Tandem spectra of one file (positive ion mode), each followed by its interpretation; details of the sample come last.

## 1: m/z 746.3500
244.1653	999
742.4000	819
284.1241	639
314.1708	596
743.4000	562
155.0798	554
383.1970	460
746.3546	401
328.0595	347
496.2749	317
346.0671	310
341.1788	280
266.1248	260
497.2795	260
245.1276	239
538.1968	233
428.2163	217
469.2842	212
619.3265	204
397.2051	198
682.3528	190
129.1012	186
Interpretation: Likely formula C35H51N7O9S ([M+H]+, ion C35H52N7O9S+). A better scan would help confirm this. Elutes at 4.2 min.
Fragment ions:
- m/z 129.1012 C6H13N2O+
- m/z 155.0798 C7H11N2O2+
- m/z 746.3546 C35H52N7O9S+ (precursor)
Candidates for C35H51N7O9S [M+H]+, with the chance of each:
- 0.15 CS(=O)CCC(NC(=O)C1CCC(=O)N1)C(=O)N1CCCC1C(=O)NC(Cc1ccccc1)C(=O)N1CCCC1C(=O)NC(CCCCN)C(=O)O (in silico)
- 0.85 not listed

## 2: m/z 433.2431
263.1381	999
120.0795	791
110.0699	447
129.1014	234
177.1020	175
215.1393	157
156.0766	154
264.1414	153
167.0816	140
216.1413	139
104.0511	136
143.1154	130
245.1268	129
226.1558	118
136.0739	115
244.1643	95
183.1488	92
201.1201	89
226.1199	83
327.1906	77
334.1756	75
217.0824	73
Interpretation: Best ion formula, uncertain: C22H33N4O5+. A better scan would help confirm this. Elutes at 4.5 min.
Fragment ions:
- m/z 110.0699 C5H8N3+
- m/z 120.0795 C8H10N+
- m/z 129.1014 C6H13N2O+
- m/z 136.0739 C8H10NO+
- m/z 143.1154 C7H15N2O+
- m/z 167.0816 C8H11N2O2+
- m/z 177.1020 C10H13N2O+
- m/z 183.1488 C10H19N2O+
- m/z 201.1201 C9H17N2O3+
- m/z 226.1199 C15H16NO+
- m/z 226.1558 C16H20N+
- m/z 244.1643 C11H22N3O3+
- m/z 245.1268 C14H17N2O2+

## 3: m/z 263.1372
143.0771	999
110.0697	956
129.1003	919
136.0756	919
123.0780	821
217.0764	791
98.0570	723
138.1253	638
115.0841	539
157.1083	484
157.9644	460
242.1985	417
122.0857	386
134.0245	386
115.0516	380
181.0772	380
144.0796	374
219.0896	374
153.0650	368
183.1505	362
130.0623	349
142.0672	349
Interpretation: Best ion formula, uncertain: C14H19N2O3+. Possibly formed in the source. Elutes at 4.5 min.

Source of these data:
Organisms in the study include: Xenorhabdus, Photorhabdus
MS platform: impact
Preparation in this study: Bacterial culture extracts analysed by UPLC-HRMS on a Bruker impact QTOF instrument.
Title: Xenorhabdus Photorhabdus GoetheUni
MassIVE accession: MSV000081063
